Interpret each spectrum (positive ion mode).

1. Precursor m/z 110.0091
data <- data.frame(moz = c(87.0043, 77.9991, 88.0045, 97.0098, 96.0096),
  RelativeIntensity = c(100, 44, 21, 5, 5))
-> Reads as magnesium adduct ion (MgC3H4NO2+). RT 299 s.

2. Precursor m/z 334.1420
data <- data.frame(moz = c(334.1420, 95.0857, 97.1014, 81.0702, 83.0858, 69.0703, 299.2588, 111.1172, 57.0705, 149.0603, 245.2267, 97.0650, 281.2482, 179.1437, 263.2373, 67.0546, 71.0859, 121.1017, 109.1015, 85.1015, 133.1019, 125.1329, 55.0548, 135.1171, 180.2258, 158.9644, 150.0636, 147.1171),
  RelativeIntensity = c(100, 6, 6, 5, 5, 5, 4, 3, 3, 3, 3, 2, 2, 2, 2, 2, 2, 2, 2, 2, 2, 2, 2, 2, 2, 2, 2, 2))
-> Tentatively Piperettine, O=C(C=CC=CC=Cc1ccc2c(c1)OCO2)N1CCCCC1 (C19H21NO3, [M+Na]+). Class: Benzodioxoles. Another ion of the same compound would help confirm this. RT 300 s.

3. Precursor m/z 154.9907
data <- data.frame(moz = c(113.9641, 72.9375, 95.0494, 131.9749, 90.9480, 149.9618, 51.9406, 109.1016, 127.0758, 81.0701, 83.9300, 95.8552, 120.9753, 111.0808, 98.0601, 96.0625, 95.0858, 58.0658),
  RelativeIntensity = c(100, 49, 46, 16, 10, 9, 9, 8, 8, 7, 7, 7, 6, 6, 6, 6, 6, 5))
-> Reads as iron adduct ion (FeC4H7N2O+). RT 293 s.

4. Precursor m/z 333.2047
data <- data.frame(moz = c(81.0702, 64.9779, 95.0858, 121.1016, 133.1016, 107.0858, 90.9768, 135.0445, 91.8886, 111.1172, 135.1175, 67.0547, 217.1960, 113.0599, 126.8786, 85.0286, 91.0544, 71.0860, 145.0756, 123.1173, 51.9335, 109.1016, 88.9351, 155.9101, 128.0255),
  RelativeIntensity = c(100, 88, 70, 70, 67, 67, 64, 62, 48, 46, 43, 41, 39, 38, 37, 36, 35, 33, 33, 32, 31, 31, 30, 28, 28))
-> C18H30NaO4+; most likely C18H30O4 as [M+Na]+. No structure assigned. A better scan would help confirm this. RT 291 s.

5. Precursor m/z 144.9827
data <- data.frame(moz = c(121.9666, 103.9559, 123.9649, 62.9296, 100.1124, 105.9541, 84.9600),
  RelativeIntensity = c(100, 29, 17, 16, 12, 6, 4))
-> Reads as inorganic or metal-containing ion. RT 288 s.

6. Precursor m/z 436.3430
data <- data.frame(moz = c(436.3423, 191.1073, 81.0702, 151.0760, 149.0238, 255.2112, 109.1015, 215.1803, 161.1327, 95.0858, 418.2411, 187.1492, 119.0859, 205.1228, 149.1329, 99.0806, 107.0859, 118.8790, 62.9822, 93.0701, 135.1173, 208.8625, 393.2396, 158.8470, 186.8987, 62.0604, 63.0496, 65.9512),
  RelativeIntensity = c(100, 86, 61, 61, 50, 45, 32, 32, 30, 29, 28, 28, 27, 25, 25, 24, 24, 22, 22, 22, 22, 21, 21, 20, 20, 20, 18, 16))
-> Assigned ions: 191.1073 C12H15O2+, 81.0702 C6H9+. C26H46NO4+; most likely C26H45NO4 as [M+H]+. No structure assigned. Class: Steroids and steroid derivatives. RT 298 s.
Candidates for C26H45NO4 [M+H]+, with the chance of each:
CC(CCC(=O)OCCN)C1CCC2C3CC(O)C4CC(O)CCC4(C)C3CCC12C (0.15)
CC(C(=O)OCC(C)(C)N)C1CCC2C3C(O)CC4CC(O)CCC4(C)C3CCC12C (0.05)
CC(CCC(=O)O)C1CCC2C3C(O)CC4CC(NCCO)CCC4(C)C3CCC12C (in silico) (0.05)
none of these (0.75)

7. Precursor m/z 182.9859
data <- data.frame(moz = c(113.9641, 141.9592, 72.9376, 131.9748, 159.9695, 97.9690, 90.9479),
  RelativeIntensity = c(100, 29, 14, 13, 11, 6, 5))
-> Reads as inorganic or metal-containing ion. RT 289 s.

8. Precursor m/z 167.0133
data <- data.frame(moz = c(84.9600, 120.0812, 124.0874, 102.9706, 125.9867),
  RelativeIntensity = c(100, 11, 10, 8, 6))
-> Reads as calcium adduct ion (CaC5H7N2O2+). RT 300 s.

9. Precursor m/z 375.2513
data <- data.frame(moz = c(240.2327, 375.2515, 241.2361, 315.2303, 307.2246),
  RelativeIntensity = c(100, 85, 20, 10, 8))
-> Main product ions: 315.2303 C19H32NaO2+, 307.2246 C17H32NaO3+. Ion formula probably C21H36NaO4+. RT 288 s.

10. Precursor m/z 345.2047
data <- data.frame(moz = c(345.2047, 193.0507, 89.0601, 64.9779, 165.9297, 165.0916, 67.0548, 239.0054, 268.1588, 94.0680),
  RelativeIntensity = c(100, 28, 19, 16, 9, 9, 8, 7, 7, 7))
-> Ion formula probably C19H30NaO4+. A better scan would help confirm this. RT 301 s.

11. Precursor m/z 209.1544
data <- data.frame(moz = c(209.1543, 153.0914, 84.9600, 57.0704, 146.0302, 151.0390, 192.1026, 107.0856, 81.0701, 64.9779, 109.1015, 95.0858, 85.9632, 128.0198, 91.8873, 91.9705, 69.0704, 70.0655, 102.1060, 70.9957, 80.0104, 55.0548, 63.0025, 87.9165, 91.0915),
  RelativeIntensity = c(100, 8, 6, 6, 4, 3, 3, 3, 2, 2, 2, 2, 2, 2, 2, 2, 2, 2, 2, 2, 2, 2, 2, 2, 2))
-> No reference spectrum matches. No formula scored well. Neutral losses: C4H8 to 153.0914. Small ions: 107.0856 C8H11+, 81.0701 C6H9+, 57.0704 C4H9+. RT 283 s.

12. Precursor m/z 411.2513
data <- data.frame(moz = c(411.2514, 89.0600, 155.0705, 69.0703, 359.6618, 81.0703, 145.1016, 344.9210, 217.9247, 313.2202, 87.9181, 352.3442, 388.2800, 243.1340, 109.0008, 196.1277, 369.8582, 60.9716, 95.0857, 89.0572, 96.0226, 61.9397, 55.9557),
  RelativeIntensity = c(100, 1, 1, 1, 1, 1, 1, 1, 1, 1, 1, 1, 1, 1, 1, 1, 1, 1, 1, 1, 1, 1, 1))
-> Main product ions: 155.0705 C8H11O3+, 81.0703 C6H9+, 69.0703 C5H9+. C24H36NaO4+; most likely C24H36O4 as [M+Na]+. No structure assigned. RT 285 s.

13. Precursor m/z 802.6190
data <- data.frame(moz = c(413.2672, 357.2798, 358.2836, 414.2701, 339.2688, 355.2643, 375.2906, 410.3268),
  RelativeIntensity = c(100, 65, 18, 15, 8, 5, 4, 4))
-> Ion formula probably C48H84NO8+. Another ion of the same compound would help confirm this. RT 297 s.

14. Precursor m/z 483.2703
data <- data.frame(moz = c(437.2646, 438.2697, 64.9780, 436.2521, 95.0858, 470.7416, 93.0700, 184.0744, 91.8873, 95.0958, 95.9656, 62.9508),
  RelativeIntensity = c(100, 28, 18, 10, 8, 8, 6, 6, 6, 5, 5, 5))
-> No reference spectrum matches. No formula scored well. Neutral losses: CH2O2 to 437.2646. Small ions: 95.0858 C7H11+, 93.0700 C7H9+. RT 302 s.

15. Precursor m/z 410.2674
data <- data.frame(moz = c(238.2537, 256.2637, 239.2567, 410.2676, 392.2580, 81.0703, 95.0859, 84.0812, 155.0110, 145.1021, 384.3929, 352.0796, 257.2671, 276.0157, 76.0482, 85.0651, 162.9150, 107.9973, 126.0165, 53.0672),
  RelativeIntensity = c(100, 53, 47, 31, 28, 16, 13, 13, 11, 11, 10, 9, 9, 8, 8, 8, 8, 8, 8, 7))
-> Main product ions: 392.2580 C19H39NO5P+, 256.2637 C16H34NO+, 238.2537 C16H32N+, 95.0859 C7H11+, 84.0812 C5H10N+, 81.0703 C6H9+. Likely the lipid LPE O-14:1 (C19H40NO6P, [M+H]+). RT 290 s.

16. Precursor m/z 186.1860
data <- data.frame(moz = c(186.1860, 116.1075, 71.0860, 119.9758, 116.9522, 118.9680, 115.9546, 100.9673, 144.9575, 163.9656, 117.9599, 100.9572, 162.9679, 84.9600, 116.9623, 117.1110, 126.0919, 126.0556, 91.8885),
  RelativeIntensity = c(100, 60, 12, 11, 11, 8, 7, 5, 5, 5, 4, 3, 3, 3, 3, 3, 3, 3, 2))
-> Peaks explained: 116.1075 C6H14NO+, 71.0860 C5H11+. C11H24NO+; most likely C11H23NO as [M+H]+. No structure assigned. RT 290 s.
Candidates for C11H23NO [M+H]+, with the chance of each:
CCC(C)CNC(=O)C(C)C(C)C (in silico) (0.08)
N-[(2S)-2-methylbutyl]hexanamide, CCCCCC(=O)NCC(C)CC (0.07)
3-methyl-N-(2-methylbutyl)pentanamide, CCC(C)CNC(=O)CC(C)CC (0.06)
N-pentylhexanamide, CCCCCNC(=O)CCCCC (0.03)
none of these (0.76)

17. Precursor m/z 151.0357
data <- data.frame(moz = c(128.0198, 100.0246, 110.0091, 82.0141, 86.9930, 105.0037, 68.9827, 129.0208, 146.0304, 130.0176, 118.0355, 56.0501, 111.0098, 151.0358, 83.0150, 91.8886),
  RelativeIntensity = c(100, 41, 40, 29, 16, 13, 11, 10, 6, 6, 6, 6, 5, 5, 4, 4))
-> Reads as magnesium adduct ion (MgC5H7N2O2+). RT 294 s.

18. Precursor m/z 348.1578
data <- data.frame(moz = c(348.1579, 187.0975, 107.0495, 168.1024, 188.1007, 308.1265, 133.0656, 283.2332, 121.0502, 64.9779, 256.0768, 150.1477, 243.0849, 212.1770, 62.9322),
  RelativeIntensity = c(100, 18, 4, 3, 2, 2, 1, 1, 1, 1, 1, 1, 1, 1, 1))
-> Fragment formulas: 308.1265 C17H19NNaO3+, 168.1024 C9H14NO2+, 133.0656 C9H9O+, 107.0495 C7H7O+. Tentatively O=C(C=CC=CCCC=Cc1ccc2c(c1)OCO2)N1CCCC1 (C20H23NO3, [M+Na]+). RT 302 s.
Candidates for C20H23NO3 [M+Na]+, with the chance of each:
O=C(C=CC=CCCC=Cc1ccc2c(c1)OCO2)N1CCCC1 (0.67)
none of these (0.33)

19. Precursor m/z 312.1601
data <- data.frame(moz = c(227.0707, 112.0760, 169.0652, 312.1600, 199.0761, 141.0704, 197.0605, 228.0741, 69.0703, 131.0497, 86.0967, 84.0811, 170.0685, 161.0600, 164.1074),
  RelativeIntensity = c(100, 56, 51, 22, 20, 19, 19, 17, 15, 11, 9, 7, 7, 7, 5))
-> Main product ions: 227.0707 C14H11O3+, 112.0760 C6H10NO+. Likely Piperettine, O=C(C=CC=CC=Cc1ccc2c(c1)OCO2)N1CCCCC1 (C19H21NO3, [M+H]+). Class: Benzodioxoles. RT 299 s.
Candidates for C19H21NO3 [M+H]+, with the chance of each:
Piperettine, O=C(C=CC=CC=Cc1ccc2c(c1)OCO2)N1CCCCC1 (0.72)
none of these (0.28)

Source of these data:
Source: Homo sapiens
MS platform: Q Exactive
Study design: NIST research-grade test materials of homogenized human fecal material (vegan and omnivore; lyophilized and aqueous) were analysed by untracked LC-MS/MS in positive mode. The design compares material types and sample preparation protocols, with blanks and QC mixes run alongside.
Sample: material form: aqueous; extract: methanol-water (1:1); treatment: vegan diet; material: feces; method: Q Exactive, C18 reverse phase, positive mode
Dataset: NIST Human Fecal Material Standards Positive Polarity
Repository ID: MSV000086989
